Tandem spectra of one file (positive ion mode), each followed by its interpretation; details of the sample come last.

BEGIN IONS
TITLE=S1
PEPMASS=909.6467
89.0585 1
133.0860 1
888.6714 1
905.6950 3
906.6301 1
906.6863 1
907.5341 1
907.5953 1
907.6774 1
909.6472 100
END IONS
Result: Best ion formula, uncertain: C46H94NaO15+. This ion alone may not settle the call. RT = 6.0 min

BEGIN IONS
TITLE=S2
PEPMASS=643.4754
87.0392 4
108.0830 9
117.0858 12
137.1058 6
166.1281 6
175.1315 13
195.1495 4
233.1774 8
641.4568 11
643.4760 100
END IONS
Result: Ion formula C36H67O9+; adduct and structure open. A better scan would help confirm this. RT = 5.7 min

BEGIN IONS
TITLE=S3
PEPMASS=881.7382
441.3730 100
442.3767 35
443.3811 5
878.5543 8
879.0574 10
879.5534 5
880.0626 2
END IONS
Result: Best ion formula, uncertain: C60H97O4+. Class: Prenol lipids. Confidence 0.79. RT = 5.8 min.
Annotated peaks: 441.3730 C30H49O2+

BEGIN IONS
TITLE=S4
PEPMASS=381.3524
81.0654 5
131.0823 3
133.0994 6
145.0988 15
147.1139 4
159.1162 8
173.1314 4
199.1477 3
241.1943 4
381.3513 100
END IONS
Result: Ion formula C28H45+; adduct and structure open. Class: Steroids and steroid derivatives. Confidence 0.97. RT = 5.8 min.
Annotated peaks: 381.3513 C28H45+ (precursor); 241.1943 C18H25+; 199.1477 C15H19+; 173.1314 C13H17+; 159.1162 C12H15+; 133.0994 C10H13+

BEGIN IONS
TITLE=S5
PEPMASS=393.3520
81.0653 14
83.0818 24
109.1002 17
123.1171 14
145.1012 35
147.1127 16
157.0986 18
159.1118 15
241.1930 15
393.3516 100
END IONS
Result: Ion formula C29H45+; adduct and structure open. A better scan would help confirm this. RT = 5.7 min

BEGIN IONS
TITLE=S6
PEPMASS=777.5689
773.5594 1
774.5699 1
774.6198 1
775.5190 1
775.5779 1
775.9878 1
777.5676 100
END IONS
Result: Ion formula C40H82NaO12+; adduct and structure open. This ion alone may not settle the call. RT = 6.0 min

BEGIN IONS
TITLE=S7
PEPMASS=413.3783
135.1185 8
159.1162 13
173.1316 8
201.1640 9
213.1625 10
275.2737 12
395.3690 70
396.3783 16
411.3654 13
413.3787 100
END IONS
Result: Best ion formula, uncertain: C29H49O+. Confidence 0.86. RT = 5.7 min.
Annotated peaks: 413.3787 C29H49O+ (precursor); 395.3690 C29H47+; 275.2737 C20H35+; 213.1625 C16H21+; 201.1640 C15H21+; 173.1316 C13H17+; 159.1162 C12H15+

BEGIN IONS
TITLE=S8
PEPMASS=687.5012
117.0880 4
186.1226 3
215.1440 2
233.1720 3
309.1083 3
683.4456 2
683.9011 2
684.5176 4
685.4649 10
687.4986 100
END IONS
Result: Best ion formula, uncertain: C36H72NaO10+. This ion alone may not settle the call. RT = 5.7 min

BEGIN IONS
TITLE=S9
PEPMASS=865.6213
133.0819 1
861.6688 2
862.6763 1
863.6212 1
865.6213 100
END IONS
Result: Best ion formula, uncertain: C44H90NaO14+. This ion alone may not settle the call. RT = 6.0 min

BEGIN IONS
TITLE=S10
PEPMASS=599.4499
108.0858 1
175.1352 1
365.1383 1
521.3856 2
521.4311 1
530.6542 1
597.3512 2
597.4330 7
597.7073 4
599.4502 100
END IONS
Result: Best ion formula, uncertain: C32H64NaO8+. This ion alone may not settle the call. RT = 5.7 min

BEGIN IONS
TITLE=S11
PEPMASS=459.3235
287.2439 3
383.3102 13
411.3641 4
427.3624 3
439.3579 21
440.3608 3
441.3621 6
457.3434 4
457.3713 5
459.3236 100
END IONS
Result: Best ion formula, uncertain: C30H44NaO2+. This ion alone may not settle the call. RT = 5.7 min

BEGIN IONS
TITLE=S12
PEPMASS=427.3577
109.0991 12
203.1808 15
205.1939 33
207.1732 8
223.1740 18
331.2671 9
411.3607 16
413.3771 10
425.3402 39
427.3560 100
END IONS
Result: Best ion formula, uncertain: C29H47O2+. RT = 5.7 min

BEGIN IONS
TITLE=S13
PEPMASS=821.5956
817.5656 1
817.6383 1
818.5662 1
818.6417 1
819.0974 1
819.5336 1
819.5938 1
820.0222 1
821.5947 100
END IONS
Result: Best ion formula, uncertain: C42H86NaO13+. This ion alone may not settle the call. RT = 6.0 min

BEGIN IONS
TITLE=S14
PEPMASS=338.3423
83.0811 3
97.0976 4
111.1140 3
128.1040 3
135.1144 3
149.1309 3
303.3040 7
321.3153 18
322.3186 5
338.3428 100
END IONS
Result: A weak lead: FA 22:1 amide, C22H43NO, [M+H]+. Confidence 0.50. RT = 5.9 min.
Annotated peaks: 338.3428 C22H44NO+ (precursor); 321.3153 C22H41O+; 303.3040 C22H39+; 149.1309 C11H17+

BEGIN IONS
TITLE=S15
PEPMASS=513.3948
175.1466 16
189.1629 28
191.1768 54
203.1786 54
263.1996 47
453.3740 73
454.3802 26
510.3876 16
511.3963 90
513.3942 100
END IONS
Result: Ion formula C33H53O4+; adduct and structure open. Class: Prenol lipids. Confidence 1.00. RT = 5.7 min.
Annotated peaks: 513.3942 C33H53O4+ (precursor); 453.3740 C31H49O2+; 263.1996 C17H27O2+; 203.1786 C15H23+; 191.1768 C14H23+; 189.1629 C14H21+; 175.1466 C13H19+

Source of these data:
Sample origin: Homo sapiens
Instrument: maXis
Material: skin
Clinical group: healthy
Project: DrugMetabolism
